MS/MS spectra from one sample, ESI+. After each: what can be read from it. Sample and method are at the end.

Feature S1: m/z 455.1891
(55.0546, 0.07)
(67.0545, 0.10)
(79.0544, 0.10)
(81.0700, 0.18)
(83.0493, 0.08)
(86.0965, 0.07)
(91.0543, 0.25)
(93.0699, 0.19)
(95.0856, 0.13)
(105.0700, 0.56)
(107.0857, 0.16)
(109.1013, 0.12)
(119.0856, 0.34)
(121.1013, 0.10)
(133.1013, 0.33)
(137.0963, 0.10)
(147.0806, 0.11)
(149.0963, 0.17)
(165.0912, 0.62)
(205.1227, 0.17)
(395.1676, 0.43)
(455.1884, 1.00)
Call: Precursor loses C2H4O2 to 395.1676. Fragments with one fitting formula: 149.0963 C10H13O+, 137.0963 C9H13O+, 133.1013 C10H13+, 121.1013 C9H13+, 119.0856 C9H11+, 109.1013 C8H13+, 107.0857 C8H11+, 105.0700 C8H9+, 95.0856 C7H11+, 93.0699 C7H9+, 91.0543 C7H7+, 86.0965 C5H12N+, 83.0493 C5H7O+, 81.0700 C6H9+, 79.0544 C6H7+, 67.0545 C5H7+, 55.0546 C4H7+. Possible markers: 91.0543 (benzyl or tropylium). RT 2.8 min.

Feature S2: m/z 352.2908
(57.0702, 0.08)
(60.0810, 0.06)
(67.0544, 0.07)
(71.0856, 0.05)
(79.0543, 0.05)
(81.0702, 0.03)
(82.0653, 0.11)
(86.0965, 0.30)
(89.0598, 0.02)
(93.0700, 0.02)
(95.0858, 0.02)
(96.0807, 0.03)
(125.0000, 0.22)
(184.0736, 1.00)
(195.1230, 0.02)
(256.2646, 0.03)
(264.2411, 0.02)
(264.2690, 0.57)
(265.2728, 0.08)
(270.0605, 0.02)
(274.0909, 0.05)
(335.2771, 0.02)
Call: Fragments with one fitting formula: 86.0965 C5H12N+, 82.0653 C5H8N+, 79.0543 C6H7+, 67.0544 C5H7+, 60.0810 C3H10N+, 57.0702 C4H9+. RT 3.9 min.

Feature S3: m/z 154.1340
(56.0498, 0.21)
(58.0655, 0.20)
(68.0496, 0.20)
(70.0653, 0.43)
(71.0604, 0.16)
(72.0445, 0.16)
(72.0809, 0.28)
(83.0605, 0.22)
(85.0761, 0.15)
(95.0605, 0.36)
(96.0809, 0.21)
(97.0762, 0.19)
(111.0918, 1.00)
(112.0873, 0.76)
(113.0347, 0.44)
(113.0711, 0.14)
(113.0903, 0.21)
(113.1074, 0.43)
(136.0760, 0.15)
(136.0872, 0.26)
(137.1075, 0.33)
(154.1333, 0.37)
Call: Precursor loses NH3 to 137.1075, C3H6 to 112.0873, C3H9N to 95.0605. Fragments with one fitting formula: 137.1075 C8H13N2+, 113.1074 C6H13N2+, 112.0873 C5H10N3+, 111.0918 C6H11N2+, 97.0762 C5H9N2+, 96.0809 C6H10N+, 95.0605 C5H7N2+, 85.0761 C4H9N2+, 83.0605 C4H7N2+, 72.0809 C4H10N+, 71.0604 C3H7N2+, 70.0653 C4H8N+, 68.0496 C4H6N+, 58.0655 C3H8N+, 56.0498 C3H6N+. Possible markers: 70.0653 (proline immonium). RT 4.7 min.

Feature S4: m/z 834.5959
(60.0811, 0.05) "C3H10N+"
(67.0544, 0.07) "C5H7+"
(69.0701, 0.03)
(71.0731, 0.08)
(71.0858, 0.03)
(79.0543, 0.04)
(81.0700, 0.07) "C6H9+"
(86.0965, 0.54) "C5H12N+"
(91.0543, 0.04)
(93.0699, 0.04) "C7H9+"
(95.0856, 0.06) "C7H11+"
(98.9842, 0.04)
(107.0857, 0.02)
(120.9660, 0.02)
(124.9999, 0.20)
(146.9818, 0.24) "C2H5NaO4P+"
(184.0735, 1.00)
(207.9983, 0.09) "C3H8NNaO6P+"
(651.5298, 0.12)
(775.5197, 0.06)
(834.5998, 0.05) "C46H86NNaO8P+ (precursor)"
Call: Ion formula probably C46H86NNaO8P+. Likely class: Glycerophospholipids. A better scan would help confirm this. Estimated probability 0.86. RT 5.6 min.

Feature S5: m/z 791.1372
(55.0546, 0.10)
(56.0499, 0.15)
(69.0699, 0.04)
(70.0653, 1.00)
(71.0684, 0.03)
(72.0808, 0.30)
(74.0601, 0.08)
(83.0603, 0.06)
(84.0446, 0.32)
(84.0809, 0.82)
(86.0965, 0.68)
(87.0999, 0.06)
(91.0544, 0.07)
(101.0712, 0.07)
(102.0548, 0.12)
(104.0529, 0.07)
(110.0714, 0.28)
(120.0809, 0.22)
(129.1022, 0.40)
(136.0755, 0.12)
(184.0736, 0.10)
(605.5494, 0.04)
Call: Fragments with one fitting formula: 136.0755 C8H10NO+, 129.1022 C6H13N2O+, 120.0809 C8H10N+, 110.0714 C5H8N3+, 102.0548 C4H8NO2+, 101.0712 C4H9N2O+, 91.0544 C7H7+, 86.0965 C5H12N+, 84.0809 C5H10N+, 84.0446 C4H6NO+, 83.0603 C4H7N2+, 74.0601 C3H8NO+, 72.0808 C4H10N+, 70.0653 C4H8N+, 56.0499 C3H6N+, 55.0546 C4H7+. Possible markers: 120.0809 (phenylalanine immonium), 110.0714 (histidine immonium), 84.0809 (lysine or pipecolate immonium). RT 6.0 min.

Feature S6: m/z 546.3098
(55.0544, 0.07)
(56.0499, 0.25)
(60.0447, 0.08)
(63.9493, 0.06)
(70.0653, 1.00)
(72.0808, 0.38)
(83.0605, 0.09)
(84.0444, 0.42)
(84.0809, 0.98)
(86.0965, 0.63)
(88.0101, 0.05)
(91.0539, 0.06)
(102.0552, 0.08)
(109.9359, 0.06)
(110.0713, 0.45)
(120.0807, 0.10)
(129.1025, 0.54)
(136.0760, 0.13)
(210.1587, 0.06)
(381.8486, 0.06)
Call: Fragments with one fitting formula: 136.0760 C8H10NO+, 129.1025 C6H13N2O+, 120.0807 C8H10N+, 110.0713 C5H8N3+, 102.0552 C4H8NO2+, 91.0539 C7H7+, 86.0965 C5H12N+, 84.0809 C5H10N+, 84.0444 C4H6NO+, 83.0605 C4H7N2+, 72.0808 C4H10N+, 70.0653 C4H8N+, 60.0447 C2H6NO+, 56.0499 C3H6N+, 55.0544 C4H7+. Possible markers: 110.0713 (histidine immonium), 86.0965 (leucine or isoleucine immonium), 84.0809 (lysine or pipecolate immonium). RT 6.1 min.

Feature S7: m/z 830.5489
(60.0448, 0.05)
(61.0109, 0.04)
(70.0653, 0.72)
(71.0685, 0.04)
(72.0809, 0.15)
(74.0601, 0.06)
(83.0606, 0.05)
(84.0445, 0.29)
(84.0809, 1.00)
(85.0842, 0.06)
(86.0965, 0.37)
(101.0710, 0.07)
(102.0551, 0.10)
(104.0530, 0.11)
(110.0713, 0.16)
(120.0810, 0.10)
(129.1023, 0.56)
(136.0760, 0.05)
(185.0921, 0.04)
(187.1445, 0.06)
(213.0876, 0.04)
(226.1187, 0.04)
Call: Fragments with one fitting formula: 136.0760 C8H10NO+, 129.1023 C6H13N2O+, 120.0810 C8H10N+, 110.0713 C5H8N3+, 102.0551 C4H8NO2+, 101.0710 C4H9N2O+, 86.0965 C5H12N+, 84.0809 C5H10N+, 84.0445 C4H6NO+, 74.0601 C3H8NO+, 72.0809 C4H10N+, 70.0653 C4H8N+, 60.0448 C2H6NO+. Possible markers: 110.0713 (histidine immonium), 86.0965 (leucine or isoleucine immonium), 84.0809 (lysine or pipecolate immonium). RT 6.2 min.

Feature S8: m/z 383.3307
(55.0546, 0.06) "C4H7+"
(57.0702, 0.17) "C4H9+"
(67.0545, 0.13) "C5H7+"
(69.0699, 0.17) "C5H9+"
(71.0855, 0.06) "C5H11+"
(79.0544, 0.06) "C6H7+"
(81.0700, 0.47) "C6H9+"
(83.0857, 0.13) "C6H11+"
(91.0542, 0.06) "C7H7+"
(93.0699, 0.11) "C7H9+"
(95.0856, 0.41) "C7H11+"
(97.1012, 0.12) "C7H13+"
(105.0701, 0.14) "C8H9+"
(107.0856, 0.22) "C8H11+"
(109.1016, 0.15) "C8H13+"
(119.0858, 0.07) "C9H11+"
(123.1173, 0.06) "C9H15+"
(135.1171, 0.07) "C10H15+"
(147.1174, 0.18) "C11H15+"
(149.1327, 0.06) "C11H17+"
(161.1324, 0.13) "C12H17+"
(383.3294, 1.00) "C27H43O+ (precursor)"
Call: [M+H]+ of C27H42O; a weak lead is 3,5-cholestadien-7-one, CC(C)CCCC(C)C1CCC2C3C(=O)C=C4C=CCCC4(C)C3CCC12C or something close to it. Likely class: Steroids and steroid derivatives. Estimated probability 0.51. RT 6.8 min.
Candidates for C27H42O [M+H]+, with the chance of each: 3,5-cholestadien-7-one, CC(C)CCCC(C)C1CCC2C3C(=O)C=C4C=CCCC4(C)C3CCC12C (0.41); CC(C)CCCC(C)C1CCC2C3=CC=C4CC(=O)CCC4(C)C3CCC21C (0.20); CC(C)CCCC(C)C1CCC2C3=CC(=O)C4CC=CCC4(C)C3CCC21C (0.06); something else (0.33)

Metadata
Organism: Mus musculus
Instrument: Q Exactive
Treatment: Trypanosoma cruzi infection
Setting: 7.5 cm from anus
Health: Chagas disease
Time: 12 days post infection
Method: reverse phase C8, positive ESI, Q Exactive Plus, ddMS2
Material: large intestine tissue
Data set: Mice GIMap Large-Intestine Positive
